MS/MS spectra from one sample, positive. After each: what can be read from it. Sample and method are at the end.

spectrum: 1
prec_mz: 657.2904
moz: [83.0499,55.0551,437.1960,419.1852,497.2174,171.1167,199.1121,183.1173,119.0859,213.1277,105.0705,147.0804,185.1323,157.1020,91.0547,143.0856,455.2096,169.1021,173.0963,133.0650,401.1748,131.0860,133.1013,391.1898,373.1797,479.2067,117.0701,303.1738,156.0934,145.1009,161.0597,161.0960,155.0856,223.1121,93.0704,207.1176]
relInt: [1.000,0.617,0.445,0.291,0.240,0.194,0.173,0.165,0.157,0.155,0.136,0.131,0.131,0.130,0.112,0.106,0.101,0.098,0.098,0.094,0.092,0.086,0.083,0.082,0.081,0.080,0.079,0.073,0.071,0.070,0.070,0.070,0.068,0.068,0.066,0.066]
annotation: ["C5H7O+","C4H7+","C26H29O6+","C26H27O5+","C28H33O8+ (loss of C7H12O4)","C13H15+","C14H15O+","C14H15+","C9H11+","C15H17O+","C8H9+","C10H11O+","C14H17+","C12H13+","C7H7+","C11H11+",null,"C13H13+","C12H13O+","C9H9O+","C26H25O4+","C10H11+","C10H13+",null,"C25H25O3+","C28H31O7+ (loss of C7H14O5)","C9H9+",null,null,"C11H13+","C10H9O2+","C11H13O+","C12H11+","C16H15O+","C7H9+","C16H15+"]
Call: C35H45O12+; most likely C35H44O12 as [M+H]+. No structure assigned. (p = 0.84). CE 27.5.

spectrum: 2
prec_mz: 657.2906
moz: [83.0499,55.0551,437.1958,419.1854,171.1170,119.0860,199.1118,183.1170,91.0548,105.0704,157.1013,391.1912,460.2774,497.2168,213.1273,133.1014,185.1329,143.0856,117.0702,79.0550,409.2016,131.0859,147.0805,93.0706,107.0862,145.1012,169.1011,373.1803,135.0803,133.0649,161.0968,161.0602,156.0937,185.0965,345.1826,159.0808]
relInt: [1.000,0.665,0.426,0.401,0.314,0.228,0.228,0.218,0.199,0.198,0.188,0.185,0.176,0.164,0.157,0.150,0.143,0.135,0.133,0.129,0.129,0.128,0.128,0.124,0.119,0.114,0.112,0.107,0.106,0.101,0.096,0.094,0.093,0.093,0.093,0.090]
annotation: ["C5H7O+","C4H7+","C26H29O6+","C26H27O5+","C13H15+","C9H11+","C14H15O+","C14H15+","C7H7+","C8H9+","C12H13+","C25H27O4+","C34H36O+•","C28H33O8+ (loss of C7H12O4)","C15H17O+","C10H13+","C14H17+","C11H11+","C9H9+","C6H7+","C25H29O5+","C10H11+","C10H11O+","C7H9+","C8H11+","C11H13+","C13H13+","C25H25O3+","C9H11O+","C9H9O+","C11H13O+","C10H9O2+",null,"C13H13O+",null,"C11H11O+"]
Call: C35H45O12+; most likely C35H44O12 as [M+H]+. No structure assigned. (p = 0.84). CE 27.5.

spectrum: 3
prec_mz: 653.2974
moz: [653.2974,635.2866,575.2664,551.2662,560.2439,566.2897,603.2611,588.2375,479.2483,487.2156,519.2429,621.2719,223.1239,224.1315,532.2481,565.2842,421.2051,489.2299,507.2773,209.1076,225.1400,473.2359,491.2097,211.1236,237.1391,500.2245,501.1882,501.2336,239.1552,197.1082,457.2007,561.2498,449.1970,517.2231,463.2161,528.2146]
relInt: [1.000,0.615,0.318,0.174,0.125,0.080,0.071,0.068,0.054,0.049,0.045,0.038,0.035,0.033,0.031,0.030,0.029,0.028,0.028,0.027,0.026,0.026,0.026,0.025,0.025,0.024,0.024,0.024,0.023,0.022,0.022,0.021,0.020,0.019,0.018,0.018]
annotation: ["C37H41N4O7+ precursor","C37H39N4O6+ (loss of H2O)","C35H35N4O4+ (loss of C2H6O3)","C33H35N4O4+ (loss of C4H6O3)","C36H34NO5+ (loss of CH7N3O2)","C34H38N4O4+•","C36H35N4O5+ (loss of CH6O2)","C35H32N4O5+•","C35H31N2+ (loss of C2H10N2O7)",null,null,"C36H37N4O6+ (loss of CH4O)","C15H15N2+",null,null,null,null,null,null,"C14H13N2+","C15H17N2+","C31H29N4O+ (loss of C6H12O6)","C30H27N4O3+ (loss of C7H14O4)","C14H15N2+","C16H17N2+",null,null,null,null,null,null,null,null,null,null,null]
Call: C37H41N4O7+; most likely C37H40N4O7 as [M+H]+. No structure assigned. Likely class: Tetrapyrroles and derivatives. (p = 0.89). CE 27.5.
Chance of each structure for C37H40N4O7 [M+H]+: C=Cc1c2[nH]c(c1C)C=C1N=C(C(=C(O)C(=O)OC)C3=NC(=CC4=NC(=C2)C(C)=C4CC)C(C)=C3C(=O)OC)C(CCC(=O)OC)C1C (6%); C=Cc1c(C)c2cc3nc(c4c5nc(cc6[nH]c(cc1[nH]2)c(C)c6CC)C(C)=C5C(=O)OC4(OC)C(=O)OC)C(CCC(=O)OC)C3C (4%); something else (90%)

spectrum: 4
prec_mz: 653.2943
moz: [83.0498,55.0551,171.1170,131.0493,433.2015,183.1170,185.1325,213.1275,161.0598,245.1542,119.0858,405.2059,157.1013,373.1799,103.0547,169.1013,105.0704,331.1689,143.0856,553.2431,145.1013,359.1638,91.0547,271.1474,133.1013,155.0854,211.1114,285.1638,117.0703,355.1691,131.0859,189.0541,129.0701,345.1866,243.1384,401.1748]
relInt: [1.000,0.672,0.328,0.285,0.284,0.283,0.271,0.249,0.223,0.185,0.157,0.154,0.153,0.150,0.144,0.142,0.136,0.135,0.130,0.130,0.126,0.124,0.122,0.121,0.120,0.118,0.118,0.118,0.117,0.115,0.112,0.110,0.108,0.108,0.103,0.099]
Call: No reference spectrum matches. Formula: undetermined. By mass alone: 171.1170 C13H15+, 169.1013 C13H13+, 157.1013 C12H13+, 145.1013 C11H13+, 143.0856 C11H11+, 133.1013 C10H13+, 131.0859 C10H11+, 129.0701 C10H9+, 119.0858 C9H11+, 117.0703 C9H9+, 105.0704 C8H9+, 103.0547 C8H7+, 91.0547 C7H7+, 83.0498 C5H7O+. CE 27.5.

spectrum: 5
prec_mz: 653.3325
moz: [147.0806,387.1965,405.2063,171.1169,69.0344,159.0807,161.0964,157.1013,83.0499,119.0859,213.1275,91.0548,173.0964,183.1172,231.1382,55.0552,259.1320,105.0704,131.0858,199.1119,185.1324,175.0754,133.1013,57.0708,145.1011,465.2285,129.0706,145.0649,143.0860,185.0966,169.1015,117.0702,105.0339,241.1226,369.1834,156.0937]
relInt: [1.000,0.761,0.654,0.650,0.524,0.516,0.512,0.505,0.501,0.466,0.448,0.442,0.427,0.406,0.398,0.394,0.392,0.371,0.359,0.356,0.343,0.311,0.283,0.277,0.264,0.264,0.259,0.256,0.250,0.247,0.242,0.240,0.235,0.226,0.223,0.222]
annotation: ["C10H11O+","C26H27O3+","C26H29O4+","C13H15+","C4H5O+","C11H11O+","C11H13O+","C12H13+","C5H7O+","C9H11+","C15H17O+","C7H7+","C12H13O+","C14H15+","C15H19O2+","C4H7+",null,"C8H9+","C10H11+","C14H15O+","C14H17+","C11H11O2+","C10H13+","C4H9+","C11H13+","C28H33O6+ (loss of C9H16O4)","C10H9+","C10H9O+","C11H11+","C13H13O+","C13H13+","C9H9+","C7H5O+","C16H17O2+",null,"C12H12+•"]
Call: Tentatively CC=C(C)C(=O)OC1C2OCC3(C)C(OC(C)=O)CC(OC(=O)C(C)C)C(C)(C23)C2CC(=O)OC3CC(c4ccoc4)C(C)=C3C12C or a related isomer (C37H48O10, [M+H]+). (p = 0.50). CE 27.5.
Chance of each structure for C37H48O10 [M+H]+: CC=C(C)C(=O)OC1C2OCC3(C)C(OC(C)=O)CC(OC(=O)C(C)C)C(C)(C23)C2CC(=O)OC3CC(c4ccoc4)C(C)=C3C12C (18%); CC=C(C)C(=O)OC1C2OCC3(C)C(OC(=O)C(C)C)CC(OC(C)=O)C(C)(C23)C2CC(=O)OC3CC(c4ccoc4)C(C)=C3C12C (8%); something else (74%)

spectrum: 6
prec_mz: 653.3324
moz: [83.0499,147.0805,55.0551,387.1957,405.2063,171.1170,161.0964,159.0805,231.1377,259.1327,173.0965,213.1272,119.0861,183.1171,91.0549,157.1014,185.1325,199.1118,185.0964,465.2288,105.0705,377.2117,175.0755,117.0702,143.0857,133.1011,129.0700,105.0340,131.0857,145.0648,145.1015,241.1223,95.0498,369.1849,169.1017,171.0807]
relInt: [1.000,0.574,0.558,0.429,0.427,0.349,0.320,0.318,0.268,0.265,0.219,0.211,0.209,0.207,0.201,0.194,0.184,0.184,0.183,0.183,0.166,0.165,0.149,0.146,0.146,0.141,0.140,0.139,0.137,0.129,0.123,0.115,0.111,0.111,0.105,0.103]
annotation: ["C5H7O+","C10H11O+","C4H7+","C26H27O3+","C26H29O4+","C13H15+","C11H13O+","C11H11O+","C15H19O2+","C16H19O3+","C12H13O+","C15H17O+","C9H11+","C14H15+","C7H7+","C12H13+","C14H17+","C14H15O+","C13H13O+","C28H33O6+ (loss of C9H16O4)","C8H9+","C25H29O3+","C11H11O2+","C9H9+","C11H11+","C10H13+","C10H9+","C7H5O+","C10H11+","C10H9O+","C11H13+","C16H17O2+","C6H7O+","C26H25O2+","C13H13+","C12H11O+"]
Call: Tentatively CC=C(C)C(=O)OC1C2OCC3(C)C(OC(C)=O)CC(OC(=O)C(C)C)C(C)(C23)C2CC(=O)OC3CC(c4ccoc4)C(C)=C3C12C or a related isomer (C37H48O10, [M+H]+). (p = 0.50). CE 27.5.
Chance of each structure for C37H48O10 [M+H]+: CC=C(C)C(=O)OC1C2OCC3(C)C(OC(C)=O)CC(OC(=O)C(C)C)C(C)(C23)C2CC(=O)OC3CC(c4ccoc4)C(C)=C3C12C (18%); CC=C(C)C(=O)OC1C2OCC3(C)C(OC(=O)C(C)C)CC(OC(C)=O)C(C)(C23)C2CC(=O)OC3CC(c4ccoc4)C(C)=C3C12C (8%); something else (74%)

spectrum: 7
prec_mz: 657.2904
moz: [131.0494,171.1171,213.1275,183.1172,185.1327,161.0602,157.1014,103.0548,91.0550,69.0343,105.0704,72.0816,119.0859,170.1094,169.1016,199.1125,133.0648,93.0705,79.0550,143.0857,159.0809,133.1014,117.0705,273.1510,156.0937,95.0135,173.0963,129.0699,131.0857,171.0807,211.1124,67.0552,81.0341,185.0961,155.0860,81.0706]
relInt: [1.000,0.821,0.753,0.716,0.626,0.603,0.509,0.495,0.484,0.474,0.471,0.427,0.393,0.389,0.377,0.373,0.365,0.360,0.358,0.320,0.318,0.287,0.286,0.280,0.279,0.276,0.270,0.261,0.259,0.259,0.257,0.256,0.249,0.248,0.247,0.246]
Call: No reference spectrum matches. Formula: undetermined. By mass alone: 171.1171 C13H15+, 169.1016 C13H13+, 157.1014 C12H13+, 155.0860 C12H11+, 143.0857 C11H11+, 133.1014 C10H13+, 133.0648 C9H9O+, 131.0857 C10H11+, 129.0699 C10H9+, 119.0859 C9H11+, 117.0705 C9H9+, 105.0704 C8H9+, 103.0548 C8H7+, 95.0135 C5H3O2+, 93.0705 C7H9+, 91.0550 C7H7+, 81.0706 C6H9+, 81.0341 C5H5O+. Commonly read as 91.0550 (benzyl or tropylium), though other structures fit. CE 27.5.

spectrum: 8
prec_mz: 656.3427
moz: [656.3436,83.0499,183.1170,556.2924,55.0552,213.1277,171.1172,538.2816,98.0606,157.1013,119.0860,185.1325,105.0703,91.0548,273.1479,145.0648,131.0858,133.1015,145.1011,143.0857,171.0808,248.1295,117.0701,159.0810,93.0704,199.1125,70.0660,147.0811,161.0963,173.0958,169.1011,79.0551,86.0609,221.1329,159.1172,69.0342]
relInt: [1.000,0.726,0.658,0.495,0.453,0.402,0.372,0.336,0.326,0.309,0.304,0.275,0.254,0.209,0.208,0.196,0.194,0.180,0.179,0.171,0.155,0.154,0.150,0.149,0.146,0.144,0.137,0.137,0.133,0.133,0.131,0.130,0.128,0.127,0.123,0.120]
annotation: ["C36H50NO10+ precursor","C5H7O+","C14H15+","C31H42NO8+ (loss of C5H8O2)","C4H7+","C15H17O+","C13H15+","C31H40NO7+ (loss of C5H10O3)","C5H8NO+","C12H13+","C9H11+","C14H17+","C8H9+","C7H7+",null,"C10H9O+","C10H11+","C10H13+","C11H13+","C11H11+","C12H11O+","C14H18NO3+","C9H9+","C11H11O+","C7H9+","C14H15O+","C4H8N+","C10H11O+","C11H13O+","C12H13O+","C13H13+","C6H7+","C4H8NO+","C17H17+","C12H15+","C4H5O+"]
Call: Tentative composition C36H50NO10+. (p = 0.60). CE 27.5.

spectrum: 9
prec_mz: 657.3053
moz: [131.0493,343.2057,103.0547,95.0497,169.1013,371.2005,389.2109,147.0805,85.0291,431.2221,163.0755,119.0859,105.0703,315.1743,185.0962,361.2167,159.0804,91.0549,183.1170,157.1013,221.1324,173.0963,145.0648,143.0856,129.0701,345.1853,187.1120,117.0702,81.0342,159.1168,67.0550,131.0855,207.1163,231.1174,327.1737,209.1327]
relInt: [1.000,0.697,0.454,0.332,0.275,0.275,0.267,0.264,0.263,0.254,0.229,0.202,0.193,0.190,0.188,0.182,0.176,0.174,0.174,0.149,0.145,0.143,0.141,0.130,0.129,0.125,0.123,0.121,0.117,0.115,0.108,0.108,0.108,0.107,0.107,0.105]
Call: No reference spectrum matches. Ranked ion formulas (unconfirmed): C39H45O9+ 0.50. By mass alone: 169.1013 C13H13+, 159.1168 C12H15+, 159.0804 C11H11O+, 157.1013 C12H13+, 147.0805 C10H11O+, 145.0648 C10H9O+, 143.0856 C11H11+, 131.0855 C10H11+, 129.0701 C10H9+, 119.0859 C9H11+, 117.0702 C9H9+, 105.0703 C8H9+, 103.0547 C8H7+, 95.0497 C6H7O+, 91.0549 C7H7+, 85.0291 C4H5O2+, 81.0342 C5H5O+. Commonly read as 91.0549 (benzyl or tropylium), though other structures fit. CE 27.5.

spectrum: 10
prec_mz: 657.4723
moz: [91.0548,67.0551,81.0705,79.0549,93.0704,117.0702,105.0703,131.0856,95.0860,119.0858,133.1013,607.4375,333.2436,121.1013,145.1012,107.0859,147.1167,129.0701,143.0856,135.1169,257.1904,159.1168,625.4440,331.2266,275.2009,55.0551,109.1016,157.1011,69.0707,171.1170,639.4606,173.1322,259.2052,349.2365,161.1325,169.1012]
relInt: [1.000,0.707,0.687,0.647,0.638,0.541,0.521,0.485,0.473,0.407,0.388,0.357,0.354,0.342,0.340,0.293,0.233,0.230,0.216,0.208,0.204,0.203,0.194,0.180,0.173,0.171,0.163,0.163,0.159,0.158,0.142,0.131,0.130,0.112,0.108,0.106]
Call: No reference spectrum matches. Formula: undetermined. By mass alone: 171.1170 C13H15+, 169.1012 C13H13+, 161.1325 C12H17+, 159.1168 C12H15+, 157.1011 C12H13+, 145.1012 C11H13+, 143.0856 C11H11+, 135.1169 C10H15+, 133.1013 C10H13+, 131.0856 C10H11+, 129.0701 C10H9+, 121.1013 C9H13+, 119.0858 C9H11+, 117.0702 C9H9+, 109.1016 C8H13+, 107.0859 C8H11+, 105.0703 C8H9+, 95.0860 C7H11+, 93.0704 C7H9+, 91.0548 C7H7+, 81.0705 C6H9+, 79.0549 C6H7+. Commonly read as 91.0548 (benzyl or tropylium), though other structures fit. CE 27.5.

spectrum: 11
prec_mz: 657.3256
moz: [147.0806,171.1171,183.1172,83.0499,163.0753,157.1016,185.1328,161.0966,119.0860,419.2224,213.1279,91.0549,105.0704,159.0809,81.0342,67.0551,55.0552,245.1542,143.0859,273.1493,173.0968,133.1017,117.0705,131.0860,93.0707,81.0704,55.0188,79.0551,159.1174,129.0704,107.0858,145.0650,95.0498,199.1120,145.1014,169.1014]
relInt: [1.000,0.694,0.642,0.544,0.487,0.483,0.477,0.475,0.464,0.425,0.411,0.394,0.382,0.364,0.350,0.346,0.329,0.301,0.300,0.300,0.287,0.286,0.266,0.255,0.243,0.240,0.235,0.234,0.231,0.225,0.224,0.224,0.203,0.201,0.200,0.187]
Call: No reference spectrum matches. Ranked ion formulas (unconfirmed): C36H49O11+ 0.13. By mass alone: 171.1171 C13H15+, 169.1014 C13H13+, 159.1174 C12H15+, 157.1016 C12H13+, 145.1014 C11H13+, 143.0859 C11H11+, 133.1017 C10H13+, 131.0860 C10H11+, 129.0704 C10H9+, 119.0860 C9H11+, 117.0705 C9H9+, 107.0858 C8H11+, 105.0704 C8H9+, 95.0498 C6H7O+, 93.0707 C7H9+, 91.0549 C7H7+, 83.0499 C5H7O+, 81.0704 C6H9+, 81.0342 C5H5O+. Commonly read as 91.0549 (benzyl or tropylium), though other structures fit. CE 27.5.

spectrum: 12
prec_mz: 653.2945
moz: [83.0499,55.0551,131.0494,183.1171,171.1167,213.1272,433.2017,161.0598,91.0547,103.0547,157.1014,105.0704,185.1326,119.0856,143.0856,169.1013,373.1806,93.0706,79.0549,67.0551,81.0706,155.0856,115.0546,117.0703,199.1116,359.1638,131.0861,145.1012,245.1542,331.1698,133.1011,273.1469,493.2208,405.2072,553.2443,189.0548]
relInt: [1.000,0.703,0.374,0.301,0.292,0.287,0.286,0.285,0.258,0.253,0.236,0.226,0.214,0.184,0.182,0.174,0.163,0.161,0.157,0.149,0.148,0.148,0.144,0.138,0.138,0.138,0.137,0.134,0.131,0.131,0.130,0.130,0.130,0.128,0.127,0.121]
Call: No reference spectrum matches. Formula: undetermined. By mass alone: 169.1013 C13H13+, 157.1014 C12H13+, 155.0856 C12H11+, 145.1012 C11H13+, 143.0856 C11H11+, 133.1011 C10H13+, 131.0861 C10H11+, 119.0856 C9H11+, 117.0703 C9H9+, 115.0546 C9H7+, 105.0704 C8H9+, 103.0547 C8H7+, 93.0706 C7H9+, 91.0547 C7H7+, 83.0499 C5H7O+, 81.0706 C6H9+, 79.0549 C6H7+. Commonly read as 91.0547 (benzyl or tropylium), though other structures fit. CE 27.5.

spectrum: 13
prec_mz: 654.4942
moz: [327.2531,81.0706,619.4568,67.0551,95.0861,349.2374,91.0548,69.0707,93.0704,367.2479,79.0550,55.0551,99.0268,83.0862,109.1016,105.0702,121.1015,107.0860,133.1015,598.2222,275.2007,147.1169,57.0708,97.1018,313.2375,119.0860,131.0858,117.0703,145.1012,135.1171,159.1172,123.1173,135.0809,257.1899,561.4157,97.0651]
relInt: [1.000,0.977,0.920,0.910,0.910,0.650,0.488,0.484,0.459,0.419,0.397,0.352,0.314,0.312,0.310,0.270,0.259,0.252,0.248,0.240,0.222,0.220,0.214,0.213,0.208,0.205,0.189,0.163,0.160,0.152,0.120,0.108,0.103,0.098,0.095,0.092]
annotation: ["C19H35O4+","C6H9+","C37H63O7+ (loss of H2O + NH3)","C5H7+","C7H11+","C21H33O4+","C7H7+","C5H9+","C7H9+","C21H35O5+","C6H7+","C4H7+",null,"C6H11+","C8H13+","C8H9+","C9H13+","C8H11+","C10H13+",null,"C18H27O2+","C11H15+","C4H9+","C7H13+","C18H33O4+","C9H11+","C10H11+","C9H9+","C11H13+","C10H15+","C12H15+","C9H15+","C9H11O+","C18H25O+","C34H57O6+ (loss of C3H11NO2)","C6H9O+"]
Call: Tentative composition C37H68NO8+. (p = 0.58). CE 27.5.

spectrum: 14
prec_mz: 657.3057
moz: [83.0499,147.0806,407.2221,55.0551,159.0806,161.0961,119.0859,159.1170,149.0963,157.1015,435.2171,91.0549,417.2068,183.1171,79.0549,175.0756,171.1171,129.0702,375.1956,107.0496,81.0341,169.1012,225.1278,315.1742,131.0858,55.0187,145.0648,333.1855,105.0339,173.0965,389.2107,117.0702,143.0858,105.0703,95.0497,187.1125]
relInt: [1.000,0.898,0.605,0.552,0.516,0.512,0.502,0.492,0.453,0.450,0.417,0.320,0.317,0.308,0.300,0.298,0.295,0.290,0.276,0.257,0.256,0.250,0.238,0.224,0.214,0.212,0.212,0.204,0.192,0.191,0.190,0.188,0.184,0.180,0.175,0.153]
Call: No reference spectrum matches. Ranked ion formulas (unconfirmed): C39H45O9+ 0.60. The first would be C39H44O9 as [M+H]+. If C39H45O9+: main product ions: 435.2171 C27H31O5+, 417.2068 C27H29O4+, 407.2221 C26H31O4+, 375.1956 C25H27O3+, 333.1855 C23H25O2+, 315.1742 C23H23O+, 225.1278 C16H17O+, 187.1125 C13H15O+, 183.1171 C14H15+, 175.0756 C11H11O2+, 173.0965 C12H13O+, 171.1171 C13H15+, 169.1012 C13H13+, 161.0961 C11H13O+, 159.1170 C12H15+, 159.0806 C11H11O+, 157.1015 C12H13+, 149.0963 C10H13O+, 147.0806 C10H11O+, 145.0648 C10H9O+, 143.0858 C11H11+, 131.0858 C10H11+, 129.0702 C10H9+, 119.0859 C9H11+, 117.0702 C9H9+, 107.0496 C7H7O+, 105.0703 C8H9+, 105.0339 C7H5O+, 95.0497 C6H7O+, 91.0549 C7H7+, 83.0499 C5H7O+, 81.0341 C5H5O+, 79.0549 C6H7+, 55.0551 C4H7+, 55.0187 C3H3O+. CE 27.5.

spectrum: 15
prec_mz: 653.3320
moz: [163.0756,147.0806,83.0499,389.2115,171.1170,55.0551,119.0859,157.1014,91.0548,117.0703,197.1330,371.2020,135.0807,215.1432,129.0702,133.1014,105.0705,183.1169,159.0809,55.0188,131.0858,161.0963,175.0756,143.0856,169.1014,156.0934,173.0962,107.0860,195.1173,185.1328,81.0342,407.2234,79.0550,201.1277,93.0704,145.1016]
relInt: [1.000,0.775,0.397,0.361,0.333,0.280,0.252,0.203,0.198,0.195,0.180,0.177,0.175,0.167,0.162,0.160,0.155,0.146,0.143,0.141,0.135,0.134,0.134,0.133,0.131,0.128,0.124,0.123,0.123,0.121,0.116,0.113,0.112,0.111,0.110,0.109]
annotation: ["C10H11O2+","C10H11O+","C5H7O+","C26H29O3+","C13H15+","C4H7+","C9H11+","C12H13+","C7H7+","C9H9+","C15H17+","C26H27O2+","C9H11O+","C15H19O+","C10H9+","C10H13+","C8H9+","C14H15+","C11H11O+","C3H3O+","C10H11+","C11H13O+","C11H11O2+","C11H11+","C13H13+","C12H12+•","C12H13O+","C8H11+","C15H15+","C14H17+","C5H5O+","C26H31O4+","C6H7+","C14H17O+","C7H9+","C11H13+"]
Call: Tentative composition C37H49O10+. (p = 0.81). CE 27.5.
Chance of each structure for C37H48O10 [M+H]+: CC=C(C)C(=O)OC1C2OCC3(C)C(OC(C)=O)CC(OC(=O)C(C)C)C(C)(C23)C2CC(=O)OC3CC(c4ccoc4)C(C)=C3C12C (15%); CC=C(C)C(=O)OC1C2OCC3(C)C(OC(=O)C(C)C)CC(OC(C)=O)C(C)(C23)C2CC(=O)OC3CC(c4ccoc4)C(C)=C3C12C (10%); something else (75%)

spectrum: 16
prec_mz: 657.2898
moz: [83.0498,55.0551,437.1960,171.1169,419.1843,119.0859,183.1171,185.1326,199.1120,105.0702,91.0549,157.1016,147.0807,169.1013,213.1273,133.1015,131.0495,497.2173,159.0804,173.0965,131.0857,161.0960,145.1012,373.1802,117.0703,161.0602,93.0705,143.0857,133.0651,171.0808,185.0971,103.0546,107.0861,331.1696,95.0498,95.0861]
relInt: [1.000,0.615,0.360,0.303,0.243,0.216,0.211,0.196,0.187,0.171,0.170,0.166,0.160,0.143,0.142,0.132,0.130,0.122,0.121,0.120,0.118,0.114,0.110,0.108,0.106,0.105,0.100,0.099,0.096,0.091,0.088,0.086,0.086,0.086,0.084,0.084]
annotation: ["C5H7O+","C4H7+","C26H29O6+","C13H15+",null,"C9H11+","C14H15+","C14H17+","C14H15O+","C8H9+","C7H7+","C12H13+","C10H11O+","C13H13+","C15H17O+","C10H13+","C9H7O+","C28H33O8+ (loss of C7H12O4)","C11H11O+","C12H13O+","C10H11+","C11H13O+","C11H13+","C25H25O3+","C9H9+","C10H9O2+","C7H9+","C11H11+","C9H9O+","C12H11O+","C13H13O+","C8H7+","C8H11+","C23H23O2+","C6H7O+","C7H11+"]
Call: C35H45O12+; most likely C35H44O12 as [M+H]+. No structure assigned. (p = 0.85). CE 27.5.

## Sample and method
Source given for the study: Melia azedarach
Acquired on: Q Exactive
Study: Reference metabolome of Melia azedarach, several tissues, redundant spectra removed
